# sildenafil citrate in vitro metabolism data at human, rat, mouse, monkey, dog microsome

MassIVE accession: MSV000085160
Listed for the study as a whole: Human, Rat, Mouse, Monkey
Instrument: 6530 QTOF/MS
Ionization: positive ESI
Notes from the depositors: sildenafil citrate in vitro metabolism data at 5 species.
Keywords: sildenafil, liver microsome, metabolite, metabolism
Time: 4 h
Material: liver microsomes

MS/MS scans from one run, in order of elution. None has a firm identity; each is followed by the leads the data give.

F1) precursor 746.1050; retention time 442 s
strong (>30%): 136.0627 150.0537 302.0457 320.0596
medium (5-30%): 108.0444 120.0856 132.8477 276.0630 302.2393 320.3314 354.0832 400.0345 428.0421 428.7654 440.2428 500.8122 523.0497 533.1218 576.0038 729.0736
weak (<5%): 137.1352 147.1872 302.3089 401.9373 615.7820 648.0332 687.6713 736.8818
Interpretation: By mass alone: 136.0627 C5H6N5+, 108.0444 C6H6NO+. Possible markers: 136.0627 (protonated adenine). Formula: undetermined. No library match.

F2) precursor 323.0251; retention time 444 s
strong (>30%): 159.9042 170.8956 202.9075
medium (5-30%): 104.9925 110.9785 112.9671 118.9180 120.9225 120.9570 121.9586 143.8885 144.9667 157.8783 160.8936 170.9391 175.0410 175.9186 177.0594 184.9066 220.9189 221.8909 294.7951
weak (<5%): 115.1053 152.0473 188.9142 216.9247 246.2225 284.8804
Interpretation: Reads as inorganic or metal-containing ion.

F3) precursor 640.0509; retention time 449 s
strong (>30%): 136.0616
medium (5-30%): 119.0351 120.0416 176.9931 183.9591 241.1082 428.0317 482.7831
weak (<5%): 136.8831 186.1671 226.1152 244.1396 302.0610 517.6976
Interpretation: [M+H]+ of C15H24N5O17P3; a weak lead is Nc1ncnc2c1ncn2C1OC(COP(=O)(O)OP(=O)(O)OCC(O)C(O)C(O)C=O)C(O)C1OP(=O)(O)O or something close to it. Class: Purine nucleotides.
Fragment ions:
241.1082 C12H17O5+
Ranked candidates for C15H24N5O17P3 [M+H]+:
Nc1ncnc2c1ncn2C1OC(COP(=O)(O)OP(=O)(O)OCC(O)C(O)C(O)C=O)C(O)C1OP(=O)(O)O 0.06
Nc1ncnc2c1ncn2C1OC(COP(=O)(O)OP(=O)(O)OCC2OC(O)C(O)C2O)C(O)C1OP(=O)(O)O 0.05
ADP-ribose 2'-phosphate, Nc1ncnc2c1ncn2C1OC(COP(=O)(O)OP(=O)(O)OC2OC(CO)C(O)C2O)C(O)C1OP(=O)(O)O 0.03
none of these 0.86

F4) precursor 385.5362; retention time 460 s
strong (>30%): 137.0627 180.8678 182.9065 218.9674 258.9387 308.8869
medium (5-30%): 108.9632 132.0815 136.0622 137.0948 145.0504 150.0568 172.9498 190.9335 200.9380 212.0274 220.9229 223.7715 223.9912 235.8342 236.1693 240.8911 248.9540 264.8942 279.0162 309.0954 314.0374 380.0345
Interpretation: By mass alone: 145.0504 C6H9O4+, 136.0622 C5H6N5+, 132.0815 C9H10N+. Possible markers: 136.0622 (protonated adenine). Formula: undetermined. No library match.

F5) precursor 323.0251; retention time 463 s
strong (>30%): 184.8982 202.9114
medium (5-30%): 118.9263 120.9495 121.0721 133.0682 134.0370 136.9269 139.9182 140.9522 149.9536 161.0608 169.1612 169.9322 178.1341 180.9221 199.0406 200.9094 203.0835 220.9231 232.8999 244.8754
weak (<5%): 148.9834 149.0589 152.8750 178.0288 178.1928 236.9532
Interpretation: Reads as inorganic or metal-containing ion.

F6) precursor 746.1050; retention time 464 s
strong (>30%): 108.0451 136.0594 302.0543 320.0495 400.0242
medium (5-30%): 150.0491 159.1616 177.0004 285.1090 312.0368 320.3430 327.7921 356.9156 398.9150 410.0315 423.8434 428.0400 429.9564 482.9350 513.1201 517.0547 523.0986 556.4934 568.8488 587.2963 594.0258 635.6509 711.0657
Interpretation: Losses from the precursor: H2O + NH3 to 711.0657. By mass alone: 108.0451 C6H6NO+. Formula: undetermined. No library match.

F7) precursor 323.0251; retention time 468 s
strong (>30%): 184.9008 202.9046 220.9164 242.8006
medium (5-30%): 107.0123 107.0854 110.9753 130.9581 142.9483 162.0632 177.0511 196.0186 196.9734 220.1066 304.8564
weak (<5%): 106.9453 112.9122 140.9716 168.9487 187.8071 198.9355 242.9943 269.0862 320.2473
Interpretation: Reads as inorganic or metal-containing ion.

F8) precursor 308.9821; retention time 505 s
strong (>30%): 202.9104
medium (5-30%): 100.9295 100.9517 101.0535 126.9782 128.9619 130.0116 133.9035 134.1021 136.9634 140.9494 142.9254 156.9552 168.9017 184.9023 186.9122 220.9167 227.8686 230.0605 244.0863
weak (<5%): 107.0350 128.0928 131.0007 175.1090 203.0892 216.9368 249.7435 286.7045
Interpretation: Reads as inorganic or metal-containing ion.

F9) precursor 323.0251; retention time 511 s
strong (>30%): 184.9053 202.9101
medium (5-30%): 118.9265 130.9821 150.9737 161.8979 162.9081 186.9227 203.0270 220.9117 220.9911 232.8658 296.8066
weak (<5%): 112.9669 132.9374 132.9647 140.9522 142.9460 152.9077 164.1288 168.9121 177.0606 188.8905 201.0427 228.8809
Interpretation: Reads as inorganic or metal-containing ion.

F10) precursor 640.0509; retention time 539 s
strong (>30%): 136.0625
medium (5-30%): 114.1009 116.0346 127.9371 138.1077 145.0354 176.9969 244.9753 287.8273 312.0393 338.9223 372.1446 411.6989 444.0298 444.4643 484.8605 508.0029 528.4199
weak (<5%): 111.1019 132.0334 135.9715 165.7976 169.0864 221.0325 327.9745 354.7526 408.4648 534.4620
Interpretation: By mass alone: 136.0625 C5H6N5+, 116.0346 C4H6NO3+. Possible markers: 136.0625 (protonated adenine). Formula: undetermined. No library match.

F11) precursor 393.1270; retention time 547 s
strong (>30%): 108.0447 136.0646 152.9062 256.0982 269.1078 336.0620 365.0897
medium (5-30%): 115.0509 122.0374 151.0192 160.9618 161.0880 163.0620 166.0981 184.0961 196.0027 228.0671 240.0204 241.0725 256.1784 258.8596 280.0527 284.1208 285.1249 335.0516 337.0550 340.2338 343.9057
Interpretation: By mass alone: 166.0981 C8H12N3O+, 115.0509 C4H7N2O2+, 108.0447 C6H6NO+. Formula: undetermined. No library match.

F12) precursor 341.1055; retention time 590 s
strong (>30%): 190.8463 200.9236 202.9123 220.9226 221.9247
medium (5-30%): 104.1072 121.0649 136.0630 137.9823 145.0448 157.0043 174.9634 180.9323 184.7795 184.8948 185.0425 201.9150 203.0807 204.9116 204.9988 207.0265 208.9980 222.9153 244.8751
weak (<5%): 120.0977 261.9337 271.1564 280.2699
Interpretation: By mass alone: 121.0649 C8H9O+, 104.1072 C5H14NO+. Possible markers: 104.1072 (choline). Formula: undetermined. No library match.

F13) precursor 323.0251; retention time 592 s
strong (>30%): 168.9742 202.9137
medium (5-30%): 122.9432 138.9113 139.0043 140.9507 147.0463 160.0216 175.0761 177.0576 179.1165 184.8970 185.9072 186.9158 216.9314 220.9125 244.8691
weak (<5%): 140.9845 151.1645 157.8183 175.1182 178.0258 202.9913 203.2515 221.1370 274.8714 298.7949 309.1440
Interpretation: Reads as inorganic or metal-containing ion.

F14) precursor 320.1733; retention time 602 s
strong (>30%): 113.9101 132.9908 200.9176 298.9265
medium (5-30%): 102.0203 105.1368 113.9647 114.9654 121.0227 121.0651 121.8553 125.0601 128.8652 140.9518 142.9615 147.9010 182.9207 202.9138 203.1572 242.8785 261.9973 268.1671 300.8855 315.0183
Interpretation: By mass alone: 125.0601 C7H9O2+, 121.0651 C8H9O+. Formula: undetermined. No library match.

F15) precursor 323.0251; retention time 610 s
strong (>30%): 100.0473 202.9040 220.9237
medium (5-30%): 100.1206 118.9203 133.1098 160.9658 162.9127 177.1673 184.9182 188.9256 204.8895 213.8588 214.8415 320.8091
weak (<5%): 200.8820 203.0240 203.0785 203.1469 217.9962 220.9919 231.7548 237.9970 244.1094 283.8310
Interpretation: Reads as inorganic or metal-containing ion.

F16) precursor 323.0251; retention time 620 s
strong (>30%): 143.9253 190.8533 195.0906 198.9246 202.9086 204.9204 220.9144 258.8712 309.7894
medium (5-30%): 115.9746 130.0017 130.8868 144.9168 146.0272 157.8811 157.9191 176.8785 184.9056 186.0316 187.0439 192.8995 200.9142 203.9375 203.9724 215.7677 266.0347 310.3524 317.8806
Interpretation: Reads as inorganic or metal-containing ion.

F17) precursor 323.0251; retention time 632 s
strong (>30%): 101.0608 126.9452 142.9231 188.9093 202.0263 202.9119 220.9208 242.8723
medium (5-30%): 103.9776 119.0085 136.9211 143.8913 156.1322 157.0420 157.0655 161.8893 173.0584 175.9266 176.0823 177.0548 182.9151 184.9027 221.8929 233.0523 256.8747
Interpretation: Reads as inorganic or metal-containing ion.

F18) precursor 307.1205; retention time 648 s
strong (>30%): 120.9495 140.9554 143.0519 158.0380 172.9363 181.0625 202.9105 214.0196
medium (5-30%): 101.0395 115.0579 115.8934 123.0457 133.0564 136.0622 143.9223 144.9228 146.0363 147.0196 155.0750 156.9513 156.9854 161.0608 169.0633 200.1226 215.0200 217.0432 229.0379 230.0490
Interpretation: Losses from the precursor: C6H10O4 to 161.0608. By mass alone: 136.0622 C5H6N5+. Formula: undetermined. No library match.

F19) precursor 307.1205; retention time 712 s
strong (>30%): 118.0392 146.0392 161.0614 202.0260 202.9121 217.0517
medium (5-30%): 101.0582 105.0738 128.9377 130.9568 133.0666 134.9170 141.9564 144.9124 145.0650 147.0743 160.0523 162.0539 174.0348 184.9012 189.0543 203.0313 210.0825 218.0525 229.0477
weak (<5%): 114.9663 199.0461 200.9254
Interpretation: Losses from the precursor: C6H10O4 to 161.0614. By mass alone: 145.0650 C10H9O+. Formula: undetermined. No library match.
